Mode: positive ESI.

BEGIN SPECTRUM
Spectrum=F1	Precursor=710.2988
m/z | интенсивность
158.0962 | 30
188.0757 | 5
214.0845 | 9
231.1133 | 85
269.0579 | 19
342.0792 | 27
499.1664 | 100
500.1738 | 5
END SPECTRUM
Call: Ranked ion formulas (unconfirmed): C27H53NO18P+ (score 0.10, explains 100%). Fragments with one fitting formula: 158.0962 C11H12N+. tR 5.5 min.

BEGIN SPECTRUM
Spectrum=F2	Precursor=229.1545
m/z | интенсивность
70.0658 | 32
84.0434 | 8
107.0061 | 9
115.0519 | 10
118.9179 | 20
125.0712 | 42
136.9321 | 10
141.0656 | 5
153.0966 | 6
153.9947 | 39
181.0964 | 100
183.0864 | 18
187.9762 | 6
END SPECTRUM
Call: Likely formula C11H20N2O3 ([M+H]+, ion C11H21N2O3+). (p = 0.82). tR 5.2 min.
Peak formulas, by exact mass: 70.0658 C4H8N+ | 84.0434 C4H6NO+ | 125.0712 C6H9N2O+ | 141.0656 C6H9N2O2+ | 181.0964 C9H13N2O2+

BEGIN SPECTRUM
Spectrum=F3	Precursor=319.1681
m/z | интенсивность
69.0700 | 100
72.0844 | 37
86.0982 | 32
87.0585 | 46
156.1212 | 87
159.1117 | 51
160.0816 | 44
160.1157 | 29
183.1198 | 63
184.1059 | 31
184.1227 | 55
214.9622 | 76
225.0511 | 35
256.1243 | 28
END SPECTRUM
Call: Tentative composition C13H24N3O6+. The selected precursor is its M+1 isotope peak. tR 5.1 min.

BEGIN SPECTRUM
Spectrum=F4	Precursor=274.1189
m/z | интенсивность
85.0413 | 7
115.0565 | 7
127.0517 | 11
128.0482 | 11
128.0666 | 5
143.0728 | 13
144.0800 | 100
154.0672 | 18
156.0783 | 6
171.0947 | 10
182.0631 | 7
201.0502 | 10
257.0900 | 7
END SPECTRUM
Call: Ranked ion formulas (unconfirmed): C12H21NO4P+ (score 0.39, explains 53%). tR 5.0 min.

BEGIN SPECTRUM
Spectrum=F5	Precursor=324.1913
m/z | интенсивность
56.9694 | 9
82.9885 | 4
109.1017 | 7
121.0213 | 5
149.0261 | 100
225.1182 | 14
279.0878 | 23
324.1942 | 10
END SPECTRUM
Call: Tentative composition C14H27N3NaO4+. Another ion of the same compound would help confirm this. tR 5.2 min.

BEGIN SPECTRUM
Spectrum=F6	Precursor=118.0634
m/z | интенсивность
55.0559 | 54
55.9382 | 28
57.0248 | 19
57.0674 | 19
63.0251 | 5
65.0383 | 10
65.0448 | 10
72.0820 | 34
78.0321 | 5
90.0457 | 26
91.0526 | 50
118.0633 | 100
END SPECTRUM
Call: Mass differences fit HCN to 91.0526. Fragments with one fitting formula: 65.0383 C5H5+. tR 5.5 min.

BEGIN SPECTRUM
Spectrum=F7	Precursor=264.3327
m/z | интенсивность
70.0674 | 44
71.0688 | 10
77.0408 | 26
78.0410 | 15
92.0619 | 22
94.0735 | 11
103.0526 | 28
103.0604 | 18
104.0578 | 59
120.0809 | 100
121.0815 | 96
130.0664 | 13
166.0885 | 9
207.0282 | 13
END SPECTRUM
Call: Unknown. tR 5.3 min.

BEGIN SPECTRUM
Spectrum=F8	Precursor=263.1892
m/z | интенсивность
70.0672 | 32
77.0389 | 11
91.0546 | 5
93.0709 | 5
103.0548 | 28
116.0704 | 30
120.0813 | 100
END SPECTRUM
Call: Unassigned. tR 5.5 min.

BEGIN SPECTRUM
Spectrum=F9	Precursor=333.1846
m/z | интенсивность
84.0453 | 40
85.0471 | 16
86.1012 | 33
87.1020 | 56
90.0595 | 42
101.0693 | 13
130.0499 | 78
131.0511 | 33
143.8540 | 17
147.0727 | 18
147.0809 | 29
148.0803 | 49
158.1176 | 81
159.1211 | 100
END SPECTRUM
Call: Tentative composition C14H26N3O6+. The selected precursor is its M+1 isotope peak. tR 5.0 min.

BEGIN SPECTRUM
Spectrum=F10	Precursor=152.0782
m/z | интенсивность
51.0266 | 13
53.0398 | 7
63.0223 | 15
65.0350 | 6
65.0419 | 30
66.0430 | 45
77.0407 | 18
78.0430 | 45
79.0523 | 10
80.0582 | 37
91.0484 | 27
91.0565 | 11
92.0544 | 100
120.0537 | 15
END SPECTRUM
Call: Tentative composition C9H11O2+. The selected precursor is its M+1 isotope peak. tR 5.2 min.

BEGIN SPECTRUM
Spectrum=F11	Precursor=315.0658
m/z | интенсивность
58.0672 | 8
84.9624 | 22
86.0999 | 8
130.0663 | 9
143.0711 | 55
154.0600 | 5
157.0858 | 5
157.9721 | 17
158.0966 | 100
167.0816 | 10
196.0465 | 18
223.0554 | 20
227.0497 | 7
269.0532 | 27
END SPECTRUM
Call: Fragments with one fitting formula: 158.0966 C11H12N+, 143.0711 C7H11O3+, 130.0663 C9H8N+. tR 5.5 min.

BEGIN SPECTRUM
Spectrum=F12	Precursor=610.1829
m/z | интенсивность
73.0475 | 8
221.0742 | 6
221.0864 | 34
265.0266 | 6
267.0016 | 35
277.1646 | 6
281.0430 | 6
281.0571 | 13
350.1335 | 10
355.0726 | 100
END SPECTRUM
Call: Reads as siloxane background ion. (p = 0.95). tR 5.6 min.

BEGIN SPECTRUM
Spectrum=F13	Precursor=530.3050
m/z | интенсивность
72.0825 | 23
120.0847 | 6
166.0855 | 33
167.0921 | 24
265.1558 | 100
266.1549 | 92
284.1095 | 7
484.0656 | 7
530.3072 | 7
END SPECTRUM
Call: Ion formula C28H41N4O6+; adduct and structure open. The selected precursor is its M+1 isotope peak. (p = 0.97). tR 5.3 min.

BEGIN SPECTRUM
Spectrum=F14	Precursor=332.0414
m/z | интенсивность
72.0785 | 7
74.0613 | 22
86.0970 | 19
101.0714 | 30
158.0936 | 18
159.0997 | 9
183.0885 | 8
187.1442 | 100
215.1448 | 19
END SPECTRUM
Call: Fragments with one fitting formula: 101.0714 C4H9N2O+, 86.0970 C5H12N+, 74.0613 C3H8NO+. tR 5.5 min.

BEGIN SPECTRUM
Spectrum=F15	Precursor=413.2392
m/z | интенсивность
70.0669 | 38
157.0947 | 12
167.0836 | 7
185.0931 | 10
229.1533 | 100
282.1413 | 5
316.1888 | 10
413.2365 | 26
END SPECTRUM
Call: Ion formula C19H33N4O6+; adduct and structure open. Another ion of the same compound would help confirm this. tR 5.4 min.

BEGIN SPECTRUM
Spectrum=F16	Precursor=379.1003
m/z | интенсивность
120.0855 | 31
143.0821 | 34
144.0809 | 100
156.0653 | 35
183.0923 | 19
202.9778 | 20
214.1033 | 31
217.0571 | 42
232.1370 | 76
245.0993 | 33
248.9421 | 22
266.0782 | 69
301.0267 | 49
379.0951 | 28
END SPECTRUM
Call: Tentative composition C16H20NaO9+. Another ion of the same compound would help confirm this. tR 5.3 min.

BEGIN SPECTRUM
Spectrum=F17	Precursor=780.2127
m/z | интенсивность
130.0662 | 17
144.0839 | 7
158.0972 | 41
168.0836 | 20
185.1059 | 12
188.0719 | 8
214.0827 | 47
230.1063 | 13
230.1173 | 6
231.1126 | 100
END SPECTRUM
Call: Fragments with one fitting formula: 158.0972 C11H12N+, 130.0662 C9H8N+. tR 5.5 min.

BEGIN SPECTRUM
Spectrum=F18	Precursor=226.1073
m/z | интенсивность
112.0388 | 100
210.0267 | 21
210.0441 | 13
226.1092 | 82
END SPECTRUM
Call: Likely formula C11H15NO4 ([M+H]+, ion C11H16NO4+). (p = 0.83). tR 5.2 min.
Peak formulas, by exact mass: 112.0388 C5H6NO2+ | 226.1092 precursor

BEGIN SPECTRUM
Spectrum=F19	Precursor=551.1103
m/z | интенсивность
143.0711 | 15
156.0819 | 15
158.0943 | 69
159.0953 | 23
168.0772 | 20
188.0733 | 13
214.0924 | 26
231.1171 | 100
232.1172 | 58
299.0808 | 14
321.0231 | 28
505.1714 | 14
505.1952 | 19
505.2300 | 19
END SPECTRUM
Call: Fragments with one fitting formula: 156.0819 C11H10N+, 143.0711 C7H11O3+. tR 5.5 min.

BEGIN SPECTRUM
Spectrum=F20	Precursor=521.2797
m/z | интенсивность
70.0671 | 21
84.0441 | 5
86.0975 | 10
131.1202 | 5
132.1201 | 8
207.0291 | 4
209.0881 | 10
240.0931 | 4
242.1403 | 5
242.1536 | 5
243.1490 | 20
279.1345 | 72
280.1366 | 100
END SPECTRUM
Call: Ion formula C25H38N5O7+; adduct and structure open. The selected precursor is its M+1 isotope peak. (p = 0.94). tR 5.4 min.

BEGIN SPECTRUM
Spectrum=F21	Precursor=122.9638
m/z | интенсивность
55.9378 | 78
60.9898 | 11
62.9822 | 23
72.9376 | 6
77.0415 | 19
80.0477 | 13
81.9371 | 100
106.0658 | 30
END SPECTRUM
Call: Reads as inorganic or metal-containing ion. (p = 0.80). tR 5.4 min.

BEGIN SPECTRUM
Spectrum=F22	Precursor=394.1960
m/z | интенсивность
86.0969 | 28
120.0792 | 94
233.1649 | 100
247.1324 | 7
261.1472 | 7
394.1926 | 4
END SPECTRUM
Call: [M+H]+ of C19H27N3O6; a weak lead is Leu-Phe-Asp, CC(C)CC(N)C(=O)NC(Cc1ccccc1)C(=O)NC(CC(=O)O)C(=O)O or something close to it. (p = 0.52). tR 5.0 min.
Peak formulas, by exact mass: 86.0969 C5H12N+ | 233.1649 C14H21N2O+ | 247.1324 C15H19O3+
Chance of each structure for C19H27N3O6 [M+H]+: 0.30 Ile-Phe-Asp, CCC(C)C(N)C(=O)NC(Cc1ccccc1)C(=O)NC(CC(=O)O)C(=O)O | 0.09 Leu-Phe-Asp, CC(C)CC(N)C(=O)NC(Cc1ccccc1)C(=O)NC(CC(=O)O)C(=O)O | 0.61 other

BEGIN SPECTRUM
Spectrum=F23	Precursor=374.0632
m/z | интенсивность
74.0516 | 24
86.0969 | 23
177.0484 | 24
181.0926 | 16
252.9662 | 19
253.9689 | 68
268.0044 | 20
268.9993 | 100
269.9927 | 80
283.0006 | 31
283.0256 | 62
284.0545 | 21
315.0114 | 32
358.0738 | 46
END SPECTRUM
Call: Mass differences fit C3H9NO2 to 283.0006. Fragments with one fitting formula: 86.0969 C5H12N+. tR 5.1 min.

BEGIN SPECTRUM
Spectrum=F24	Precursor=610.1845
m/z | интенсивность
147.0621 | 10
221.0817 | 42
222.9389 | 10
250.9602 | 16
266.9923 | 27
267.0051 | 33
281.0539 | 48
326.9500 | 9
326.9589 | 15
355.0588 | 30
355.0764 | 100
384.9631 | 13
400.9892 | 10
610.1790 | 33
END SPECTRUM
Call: Reads as siloxane background ion. (p = 0.95). tR 5.1 min.

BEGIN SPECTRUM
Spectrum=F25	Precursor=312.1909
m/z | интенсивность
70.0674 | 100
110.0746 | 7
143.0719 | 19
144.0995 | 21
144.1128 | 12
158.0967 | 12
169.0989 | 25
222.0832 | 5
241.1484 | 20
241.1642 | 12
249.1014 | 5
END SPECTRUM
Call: Fragments with one fitting formula: 144.1128 C6H14N3O+. tR 5.1 min.

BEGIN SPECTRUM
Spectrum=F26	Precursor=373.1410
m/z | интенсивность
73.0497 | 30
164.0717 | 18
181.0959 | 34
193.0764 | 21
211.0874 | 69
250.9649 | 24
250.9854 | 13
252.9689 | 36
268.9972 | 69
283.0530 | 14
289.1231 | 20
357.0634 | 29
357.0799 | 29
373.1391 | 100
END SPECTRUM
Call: Mass differences fit C6H10O5 to 211.0874, C6H12O6 to 193.0764. tR 4.9 min.

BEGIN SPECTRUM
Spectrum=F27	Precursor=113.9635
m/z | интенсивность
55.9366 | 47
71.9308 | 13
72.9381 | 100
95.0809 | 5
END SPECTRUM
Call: Reads as inorganic or metal-containing ion. (p = 0.80). tR 5.6 min.

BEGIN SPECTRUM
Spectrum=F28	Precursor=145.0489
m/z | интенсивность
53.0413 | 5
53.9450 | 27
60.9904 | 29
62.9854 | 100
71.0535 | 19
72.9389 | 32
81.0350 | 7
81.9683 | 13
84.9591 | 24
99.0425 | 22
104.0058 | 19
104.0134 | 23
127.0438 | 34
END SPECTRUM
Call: Ion formula C6H9O4+; adduct and structure open. Much of the strong signal is not assigned to this ion. tR 5.0 min.

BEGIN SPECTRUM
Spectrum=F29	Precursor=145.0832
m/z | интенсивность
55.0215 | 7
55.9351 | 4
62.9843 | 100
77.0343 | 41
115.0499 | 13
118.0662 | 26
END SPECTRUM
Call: Fragments with one fitting formula: 115.0499 C4H7N2O2+. tR 5.5 min.

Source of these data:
Source given for the study: vinegar
Mass spectrometer: Agilent 5977B,  TripleTOF5600
This injection: material: commercial vinegar
Study: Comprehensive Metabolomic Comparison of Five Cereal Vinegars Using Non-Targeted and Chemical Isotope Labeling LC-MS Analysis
Keywords: GC-MS, LC-MS
